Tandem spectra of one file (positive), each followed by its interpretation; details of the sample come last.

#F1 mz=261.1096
57.0703 3 C4H9+
69.0702 3 C5H9+
81.0701 6 C6H9+
85.0648 3 C5H9O+
90.9766 8
93.0697 3 C7H9+
95.0857 6 C7H11+
99.0440 6 C5H7O2+
99.0804 3 C6H11O+
105.0700 4 C8H9+
107.0855 3 C8H11+
119.0856 4 C9H11+
123.0804 9 C8H11O+
127.0753 5 C7H11O2+
141.0909 14 C8H13O2+
147.1169 4 C11H15+
243.2117 3
261.1093 100 precursor
Annotation: Ion C13H18NaO4+, likely [M+Na]+ of C13H18O4; structure open. tR 3.4 min.

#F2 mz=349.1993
67.0546 61 C5H7+
69.0703 44 C5H9+
71.0859 54 C5H11+
81.0701 80 C6H9+
83.0857 42 C6H11+
93.0698 41 C7H9+
95.0855 79 C7H11+
97.0648 37 C6H9O+
99.0805 44 C6H11O+
105.0338 54 C7H5O+
107.0856 58 C8H11+
109.0648 40 C7H9O+
109.1012 58 C8H13+
121.1011 45 C9H13+
133.1011 35 C10H13+
149.0597 100 C9H9O2+
279.2315 40
333.2064 84
Annotation: Ion formula probably C20H29O5+. A better scan would help confirm this. tR 3.4 min.

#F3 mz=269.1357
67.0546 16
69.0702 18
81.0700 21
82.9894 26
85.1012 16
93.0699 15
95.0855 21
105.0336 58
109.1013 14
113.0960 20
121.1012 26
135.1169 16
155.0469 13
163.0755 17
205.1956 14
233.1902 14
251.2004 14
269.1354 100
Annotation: By mass alone: 109.1013 C8H13+, 95.0855 C7H11+, 93.0699 C7H9+, 85.1012 C6H13+, 81.0700 C6H9+, 69.0702 C5H9+, 67.0546 C5H7+. tR 3.4 min.

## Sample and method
Organism or sample type: Homo sapiens
Mass spectrometer: Q Exactive
Time: day 6
Method: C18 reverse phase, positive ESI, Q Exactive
Material: oral cavity swab
Extract: ethanol-water (9:1)
Repository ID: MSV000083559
